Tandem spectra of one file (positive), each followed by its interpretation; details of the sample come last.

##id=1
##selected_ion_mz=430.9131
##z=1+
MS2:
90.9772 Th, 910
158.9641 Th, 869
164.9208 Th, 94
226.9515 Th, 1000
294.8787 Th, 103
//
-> Likely salt cluster ion: C6H6O12Na7+. tR 0.6 min.

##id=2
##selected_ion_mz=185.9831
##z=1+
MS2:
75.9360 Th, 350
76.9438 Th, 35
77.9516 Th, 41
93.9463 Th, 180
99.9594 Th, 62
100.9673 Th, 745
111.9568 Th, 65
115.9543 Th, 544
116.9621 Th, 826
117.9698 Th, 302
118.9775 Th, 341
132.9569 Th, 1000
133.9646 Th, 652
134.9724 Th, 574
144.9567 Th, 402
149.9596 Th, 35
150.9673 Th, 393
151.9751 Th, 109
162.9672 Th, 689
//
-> Likely inorganic or metal-containing ion. tR 0.5 min.

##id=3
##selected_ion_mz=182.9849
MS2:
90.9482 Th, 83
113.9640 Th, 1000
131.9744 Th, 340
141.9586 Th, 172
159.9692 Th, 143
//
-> Likely inorganic or metal-containing ion. tR 0.5 min.

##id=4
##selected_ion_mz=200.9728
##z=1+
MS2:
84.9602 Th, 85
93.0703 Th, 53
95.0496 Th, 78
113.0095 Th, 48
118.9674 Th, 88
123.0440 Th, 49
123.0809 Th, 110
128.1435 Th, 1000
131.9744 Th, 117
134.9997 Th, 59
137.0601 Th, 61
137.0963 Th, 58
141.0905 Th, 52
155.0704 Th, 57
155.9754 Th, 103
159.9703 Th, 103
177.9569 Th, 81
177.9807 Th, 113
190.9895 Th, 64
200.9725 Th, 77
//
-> Likely calcium adduct ion: CaC8H3NO3+. This scan alone may not settle the call. tR 0.5 min.

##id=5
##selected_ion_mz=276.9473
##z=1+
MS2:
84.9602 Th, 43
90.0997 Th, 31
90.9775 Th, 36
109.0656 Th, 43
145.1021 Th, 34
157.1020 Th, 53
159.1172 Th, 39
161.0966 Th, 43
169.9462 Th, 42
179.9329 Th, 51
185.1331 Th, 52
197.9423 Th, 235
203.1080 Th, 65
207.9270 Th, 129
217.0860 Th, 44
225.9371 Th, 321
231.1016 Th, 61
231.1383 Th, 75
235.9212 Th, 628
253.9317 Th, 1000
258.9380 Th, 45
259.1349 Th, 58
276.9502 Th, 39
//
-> Likely inorganic or metal-containing ion. tR 0.5 min.

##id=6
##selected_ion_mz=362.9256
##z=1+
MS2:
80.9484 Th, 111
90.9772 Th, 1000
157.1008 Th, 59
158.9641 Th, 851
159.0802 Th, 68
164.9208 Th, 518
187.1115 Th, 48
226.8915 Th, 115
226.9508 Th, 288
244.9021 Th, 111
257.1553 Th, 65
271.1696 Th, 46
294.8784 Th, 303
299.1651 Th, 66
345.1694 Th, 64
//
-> Likely inorganic or metal-containing ion. tR 0.6 min.

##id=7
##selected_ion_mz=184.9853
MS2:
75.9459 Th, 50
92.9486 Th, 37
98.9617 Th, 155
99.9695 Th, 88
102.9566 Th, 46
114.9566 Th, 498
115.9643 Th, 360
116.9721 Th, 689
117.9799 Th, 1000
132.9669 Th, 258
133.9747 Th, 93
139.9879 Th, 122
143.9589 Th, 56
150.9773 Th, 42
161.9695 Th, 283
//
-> Likely inorganic or metal-containing ion. tR 0.5 min.

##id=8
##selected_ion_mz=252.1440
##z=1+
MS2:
104.1074 Th, 980 <C5H14NO+>
132.1021 Th, 167 <C6H14NO2+>
252.1441 Th, 1000 <C10H22NO6+ precursor>
//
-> Ion C10H22NO6+, likely [M]+ of C10H22NO6; structure open. tR 0.6 min.
Chance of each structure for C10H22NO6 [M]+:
0.20 C[N+](C)(C)CCOC(=O)C(O)C(O)C(O)CO (in silico)
0.80 none of these

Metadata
MS platform: Q Exactive
Run type: pooled QC
Dataset: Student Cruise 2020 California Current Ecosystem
